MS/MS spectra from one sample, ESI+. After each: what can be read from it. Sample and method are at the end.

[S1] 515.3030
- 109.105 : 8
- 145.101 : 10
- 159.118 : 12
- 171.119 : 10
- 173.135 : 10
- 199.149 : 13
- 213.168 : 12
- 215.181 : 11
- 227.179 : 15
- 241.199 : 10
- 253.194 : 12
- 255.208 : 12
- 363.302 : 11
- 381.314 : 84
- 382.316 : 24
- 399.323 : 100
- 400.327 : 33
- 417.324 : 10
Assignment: Composition C27H47O7S+; not identified further. Much of the strong signal is not assigned to this ion. RT = 4.8 min

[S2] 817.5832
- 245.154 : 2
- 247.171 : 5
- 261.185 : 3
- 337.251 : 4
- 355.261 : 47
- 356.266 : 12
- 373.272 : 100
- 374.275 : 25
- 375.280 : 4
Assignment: Composition C48H81O10+; not identified further. RT = 5.0 min

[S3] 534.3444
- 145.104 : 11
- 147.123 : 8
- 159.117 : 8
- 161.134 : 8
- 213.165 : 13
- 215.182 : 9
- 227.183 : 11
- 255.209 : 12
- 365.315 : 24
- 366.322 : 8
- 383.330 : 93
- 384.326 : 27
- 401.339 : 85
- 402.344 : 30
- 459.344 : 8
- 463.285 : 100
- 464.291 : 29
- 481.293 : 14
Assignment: Composition C27H52NO7S+; not identified further. RT = 5.4 min

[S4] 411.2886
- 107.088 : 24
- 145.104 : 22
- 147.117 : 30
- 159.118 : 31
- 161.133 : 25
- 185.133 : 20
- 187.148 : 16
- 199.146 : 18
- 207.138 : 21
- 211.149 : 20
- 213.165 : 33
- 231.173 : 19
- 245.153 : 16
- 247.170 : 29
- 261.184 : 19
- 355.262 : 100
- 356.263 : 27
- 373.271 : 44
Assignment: Low-mass fragments fit 161.133 C12H17+, 159.118 C12H15+, 147.117 C11H15+. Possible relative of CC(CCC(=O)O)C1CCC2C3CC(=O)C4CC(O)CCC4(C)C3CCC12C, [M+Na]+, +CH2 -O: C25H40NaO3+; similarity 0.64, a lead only. RT = 4.9 min

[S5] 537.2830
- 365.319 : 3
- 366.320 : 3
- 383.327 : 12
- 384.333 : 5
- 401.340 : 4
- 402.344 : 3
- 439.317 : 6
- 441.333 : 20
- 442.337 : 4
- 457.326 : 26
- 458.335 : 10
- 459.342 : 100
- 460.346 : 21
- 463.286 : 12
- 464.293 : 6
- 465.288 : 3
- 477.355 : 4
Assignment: Ion C27H46NaO7S+, likely [M+Na]+ of C27H46O7S; structure open. Much of the strong signal is not assigned to this ion. RT = 5.3 min

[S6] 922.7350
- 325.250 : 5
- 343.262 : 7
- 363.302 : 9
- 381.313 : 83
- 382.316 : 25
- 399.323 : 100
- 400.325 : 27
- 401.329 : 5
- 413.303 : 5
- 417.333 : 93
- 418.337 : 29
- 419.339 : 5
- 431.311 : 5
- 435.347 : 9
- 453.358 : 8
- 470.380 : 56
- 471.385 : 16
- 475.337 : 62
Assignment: Composition C54H100NO10+; not identified further. This ion alone may not settle the call. RT = 5.1 min

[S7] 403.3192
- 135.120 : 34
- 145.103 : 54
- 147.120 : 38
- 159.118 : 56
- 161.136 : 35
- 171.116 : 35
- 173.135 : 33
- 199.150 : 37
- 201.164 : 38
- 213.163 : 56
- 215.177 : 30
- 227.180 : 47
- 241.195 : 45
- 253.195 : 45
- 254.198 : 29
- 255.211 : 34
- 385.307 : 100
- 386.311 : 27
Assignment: Composition C26H43O3+; not identified further. This ion alone may not settle the call. RT = 4.9 min

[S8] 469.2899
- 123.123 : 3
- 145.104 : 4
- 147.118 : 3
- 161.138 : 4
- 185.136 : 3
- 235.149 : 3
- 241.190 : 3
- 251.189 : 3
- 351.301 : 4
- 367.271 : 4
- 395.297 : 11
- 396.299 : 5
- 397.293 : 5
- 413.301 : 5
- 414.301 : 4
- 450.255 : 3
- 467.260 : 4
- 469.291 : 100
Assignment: Best ion formula, uncertain: C27H42NaO5+. This ion alone may not settle the call. RT = 5.4 min

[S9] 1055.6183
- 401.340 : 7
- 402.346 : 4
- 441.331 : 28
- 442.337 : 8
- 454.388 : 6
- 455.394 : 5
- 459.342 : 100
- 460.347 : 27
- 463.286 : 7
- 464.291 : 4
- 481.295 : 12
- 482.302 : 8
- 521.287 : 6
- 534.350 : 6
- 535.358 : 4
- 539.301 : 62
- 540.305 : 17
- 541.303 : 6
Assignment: Best ion formula, uncertain: C54H96NaO14S2+. RT = 5.4 min

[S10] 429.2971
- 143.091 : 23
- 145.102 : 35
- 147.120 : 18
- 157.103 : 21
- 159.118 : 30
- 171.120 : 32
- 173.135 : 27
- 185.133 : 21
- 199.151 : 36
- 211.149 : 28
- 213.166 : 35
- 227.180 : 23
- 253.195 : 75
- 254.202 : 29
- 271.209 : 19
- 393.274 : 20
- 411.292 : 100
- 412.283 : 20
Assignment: Best ion formula, uncertain: C27H41O4+. Estimated probability 0.86. RT = 4.9 min.
Peaks: 411.292 C27H39O3+ (loss of H2O); 271.209 C19H27O+ (loss of C8H14O3); 253.195 C19H25+ (loss of C8H16O4); 227.180 C17H23+; 211.149 C16H19+; 185.133 C14H17+; 159.118 C12H15+; 157.103 C12H13+; 145.102 C11H13+

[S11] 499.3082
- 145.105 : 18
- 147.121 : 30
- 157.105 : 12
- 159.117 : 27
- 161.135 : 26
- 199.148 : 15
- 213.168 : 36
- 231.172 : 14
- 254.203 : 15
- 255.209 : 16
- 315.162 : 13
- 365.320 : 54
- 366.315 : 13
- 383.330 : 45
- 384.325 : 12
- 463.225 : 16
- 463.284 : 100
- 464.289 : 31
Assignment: Best ion formula, uncertain: C27H47O6S+. RT = 5.4 min

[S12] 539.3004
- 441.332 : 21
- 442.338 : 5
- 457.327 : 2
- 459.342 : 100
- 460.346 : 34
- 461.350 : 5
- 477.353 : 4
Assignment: Ion C27H48NaO7S+, likely [M+Na]+ of C27H48O7S; structure open. Class: Steroids and steroid derivatives. Estimated probability 0.87. RT = 5.3 min.
Peaks: 459.342 C27H48NaO4+ (loss of SO3); 441.332 C27H46NaO3+ (loss of H2O4S)

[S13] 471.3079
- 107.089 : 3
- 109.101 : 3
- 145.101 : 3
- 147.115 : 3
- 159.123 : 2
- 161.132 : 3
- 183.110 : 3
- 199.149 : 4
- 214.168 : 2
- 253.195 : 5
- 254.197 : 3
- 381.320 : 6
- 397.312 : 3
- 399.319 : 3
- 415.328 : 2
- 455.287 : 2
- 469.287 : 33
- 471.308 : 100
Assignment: Best ion formula, uncertain: C27H44NaO5+. RT = 5.3 min

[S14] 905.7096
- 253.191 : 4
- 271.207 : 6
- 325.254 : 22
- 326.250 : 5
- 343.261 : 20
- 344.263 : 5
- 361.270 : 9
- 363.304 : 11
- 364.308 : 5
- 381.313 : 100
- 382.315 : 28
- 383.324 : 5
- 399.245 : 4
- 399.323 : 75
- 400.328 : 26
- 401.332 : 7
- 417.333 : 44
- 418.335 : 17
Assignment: Best ion formula, uncertain: C54H97O10+. This ion alone may not settle the call. RT = 5.1 min

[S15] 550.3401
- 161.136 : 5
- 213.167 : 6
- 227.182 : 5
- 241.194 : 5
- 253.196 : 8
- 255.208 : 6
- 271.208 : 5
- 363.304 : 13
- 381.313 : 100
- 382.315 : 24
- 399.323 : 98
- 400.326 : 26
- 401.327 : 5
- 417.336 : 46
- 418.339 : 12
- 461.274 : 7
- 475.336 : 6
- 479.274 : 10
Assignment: Composition C27H52NO8S+; not identified further. RT = 4.8 min

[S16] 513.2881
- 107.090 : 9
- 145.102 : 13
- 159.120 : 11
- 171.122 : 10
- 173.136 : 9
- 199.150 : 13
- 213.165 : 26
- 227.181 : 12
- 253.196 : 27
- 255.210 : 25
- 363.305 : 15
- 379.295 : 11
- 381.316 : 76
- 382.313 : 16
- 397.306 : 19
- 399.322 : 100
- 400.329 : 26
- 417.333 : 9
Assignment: Best ion formula, uncertain: C27H45O7S+. RT = 4.7 min

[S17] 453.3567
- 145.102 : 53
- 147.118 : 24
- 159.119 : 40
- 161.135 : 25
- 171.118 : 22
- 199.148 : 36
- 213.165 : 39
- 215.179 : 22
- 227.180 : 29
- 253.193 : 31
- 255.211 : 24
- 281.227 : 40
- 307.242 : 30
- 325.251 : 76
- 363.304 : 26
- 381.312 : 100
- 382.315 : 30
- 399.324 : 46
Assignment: Composition C27H49O5+; not identified further. RT = 5.1 min

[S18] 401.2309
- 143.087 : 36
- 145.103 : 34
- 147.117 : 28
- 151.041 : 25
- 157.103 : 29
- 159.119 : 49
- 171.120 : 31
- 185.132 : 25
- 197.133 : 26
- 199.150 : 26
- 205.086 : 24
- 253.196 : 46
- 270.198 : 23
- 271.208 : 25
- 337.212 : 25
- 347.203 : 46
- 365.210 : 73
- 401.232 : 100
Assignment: [M+H]+ of C24H32O5; a weak lead is Marinobufagenin, CC12CCC(O)CC1(O)CCC1C2CCC2(C)C(c3ccc(=O)oc3)CC3OC312 or something close to it. Estimated probability 0.51. RT = 4.6 min.
Peaks: 401.232 C24H33O5+ precursor; 365.210 C24H29O3+ (loss of 2 H2O); 347.203 C24H27O2+ (loss of 3 H2O); 271.208 C19H27O+ (loss of C5H6O4); 253.196 C19H25+ (loss of C5H8O5); 205.086 C12H13O3+ (loss of C12H20O2); 199.150 C15H19+; 197.133 C15H17+; 185.132 C14H17+; 159.119 C12H15+; 157.103 C12H13+; 147.117 C11H15+; 143.087 C11H11+
Candidates, with the chance of each: Marinobufagenin, CC12CCC(O)CC1(O)CCC1C2CCC2(C)C(c3ccc(=O)oc3)CC3OC312 as [M+H]+ 0.41; CC12CCC(O)CC1CCC1C2C(O)CC2(C)C(c3ccc(=O)oc3)CC3OC312 as [M+H]+ 0.16; 20,21-epoxy-resibufogenin, CC12CCC(O)CC1CCC1C2CCC2(C)C(C34C=CC(=O)OC3O4)CC3OC312 as [M+H]+ 0.07; CC12CCC(O)CC1CC(O)C1C2CCC2(C)C(c3ccc(=O)oc3)C(O)CC12O as [M+H-H2O]+ 0.07; Desacetylcinobufagin, CC12CCC(O)CC1CCC1C2CCC2(C)C(c3ccc(=O)oc3)C(O)C3OC132 as [M+H]+ 0.06; not listed 0.23

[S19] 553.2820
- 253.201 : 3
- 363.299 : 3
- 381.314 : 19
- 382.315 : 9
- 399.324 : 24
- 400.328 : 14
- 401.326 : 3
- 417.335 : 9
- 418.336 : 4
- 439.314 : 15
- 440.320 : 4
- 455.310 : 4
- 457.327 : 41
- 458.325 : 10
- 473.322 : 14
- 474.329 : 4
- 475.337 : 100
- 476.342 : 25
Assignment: Best ion formula, uncertain: C27H46NaO8S+. Much of the strong signal is not assigned to this ion. RT = 4.8 min

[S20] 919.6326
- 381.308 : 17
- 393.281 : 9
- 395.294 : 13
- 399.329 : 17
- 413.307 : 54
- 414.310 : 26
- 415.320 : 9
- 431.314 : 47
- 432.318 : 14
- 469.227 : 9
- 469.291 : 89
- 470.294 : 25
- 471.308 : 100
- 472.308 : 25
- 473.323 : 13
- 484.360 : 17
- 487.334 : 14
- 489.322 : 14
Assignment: Best ion formula, uncertain: C54H88NaO10+. This scan alone may not settle the call. Estimated probability 0.66. RT = 5.3 min.
Peaks: 469.227 C27H33O7+; 399.329 C27H43O2+

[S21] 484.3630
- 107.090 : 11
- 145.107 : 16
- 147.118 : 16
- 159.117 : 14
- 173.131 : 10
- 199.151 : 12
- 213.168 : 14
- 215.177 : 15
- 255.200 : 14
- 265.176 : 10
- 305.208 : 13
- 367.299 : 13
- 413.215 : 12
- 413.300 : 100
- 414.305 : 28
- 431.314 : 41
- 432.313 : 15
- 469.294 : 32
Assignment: Best ion formula, uncertain: C27H50NO6+. This scan alone may not settle the call. Much of the strong signal is not assigned to this ion. RT = 5.2 min

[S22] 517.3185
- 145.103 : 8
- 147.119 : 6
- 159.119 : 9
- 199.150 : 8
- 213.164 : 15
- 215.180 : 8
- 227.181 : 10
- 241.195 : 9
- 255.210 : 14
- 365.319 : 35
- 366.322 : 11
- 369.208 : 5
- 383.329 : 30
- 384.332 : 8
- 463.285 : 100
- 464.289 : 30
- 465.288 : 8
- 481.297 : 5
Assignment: Ion C27H49O7S+, likely [M+H]+ of C27H48O7S; structure open. Class: Steroids and steroid derivatives. Estimated probability 0.89. RT = 5.3 min.
Peaks: 481.297 C27H45O5S+ (loss of 2 H2O); 463.285 C27H43O4S+ (loss of 3 H2O); 369.208 C20H33O4S+ (loss of C7H16O3); 255.210 C19H27+; 241.195 C18H25+; 227.181 C17H23+; 215.180 C16H23+; 213.164 C16H21+; 199.150 C15H19+; 159.119 C12H15+
Candidates for C27H48O7S [M+H]+, with the chance of each: CC(CCCC(C)C1CCC2C3C(O)CC4CC(O)CCC4(C)C3CC(O)C12C)COS(=O)(=O)O (in silico) 0.13; not listed 0.87

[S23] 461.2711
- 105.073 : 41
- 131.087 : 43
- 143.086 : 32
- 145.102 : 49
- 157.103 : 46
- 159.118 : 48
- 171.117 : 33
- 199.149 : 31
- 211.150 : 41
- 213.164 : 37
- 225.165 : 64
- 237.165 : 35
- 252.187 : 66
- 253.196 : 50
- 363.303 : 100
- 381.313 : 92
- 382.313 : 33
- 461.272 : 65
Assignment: Best ion formula, uncertain: C27H41O4S+. This ion alone may not settle the call. Estimated probability 0.76. RT = 5.3 min.
Peaks: 461.272 C27H41O4S+ precursor; 381.313 C27H41O+ (loss of SO3); 363.303 C27H39+ (loss of H2O4S); 253.196 C19H25+; 237.165 C18H21+; 225.165 C17H21+; 213.164 C16H21+; 211.150 C16H19+; 199.149 C15H19+; 171.117 C13H15+; 159.118 C12H15+; 157.103 C12H13+; 145.102 C11H13+; 143.086 C11H11+; 131.087 C10H11+; 105.073 C5H13S+

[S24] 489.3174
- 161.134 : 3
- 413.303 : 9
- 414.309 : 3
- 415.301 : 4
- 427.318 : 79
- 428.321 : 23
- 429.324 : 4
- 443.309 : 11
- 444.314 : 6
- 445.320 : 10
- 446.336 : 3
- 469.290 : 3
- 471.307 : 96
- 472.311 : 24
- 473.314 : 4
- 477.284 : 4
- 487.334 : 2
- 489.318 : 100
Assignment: Ion C27H46NaO6+, likely [M+Na]+ of C27H46O6; structure open. Class: Steroids and steroid derivatives. This scan alone may not settle the call. Estimated probability 0.89. RT = 5.2 min.
Peaks: 489.318 C27H46NaO6+ precursor; 471.307 C27H44NaO5+ (loss of H2O); 427.318 C26H44NaO3+ (loss of CH2O3)

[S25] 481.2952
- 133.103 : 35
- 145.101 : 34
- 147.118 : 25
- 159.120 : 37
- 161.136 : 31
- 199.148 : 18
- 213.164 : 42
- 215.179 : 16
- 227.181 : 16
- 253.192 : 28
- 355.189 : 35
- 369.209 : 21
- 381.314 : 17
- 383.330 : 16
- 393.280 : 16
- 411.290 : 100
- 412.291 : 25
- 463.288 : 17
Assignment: Ion C27H45O5S+, likely [M+H-2H2O]+ of C27H48O7S; structure open. Class: Steroids and steroid derivatives. This scan alone may not settle the call. Estimated probability 0.76. RT = 4.9 min.
Peaks: 463.288 C27H43O4S+ (loss of H2O); 411.290 C27H39O3+ (loss of H6O2S); 383.330 C27H43O+ (loss of H2O4S); 381.314 C27H41O+ (loss of H4O4S); 369.209 C20H33O4S+ (loss of C7H12O); 227.181 C17H23+; 215.179 C16H23+; 213.164 C16H21+; 199.148 C15H19+; 161.136 C9H21S+; 159.120 C9H19S+; 147.118 C11H15+; 145.101 C11H13+

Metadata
Source given for the study: animalia
Mass spectrometer: maXis
Preparation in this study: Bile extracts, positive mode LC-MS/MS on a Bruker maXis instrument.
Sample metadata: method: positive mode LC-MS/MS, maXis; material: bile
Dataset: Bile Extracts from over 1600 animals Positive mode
Keywords: Bile Acids, Animals, Bile Salts
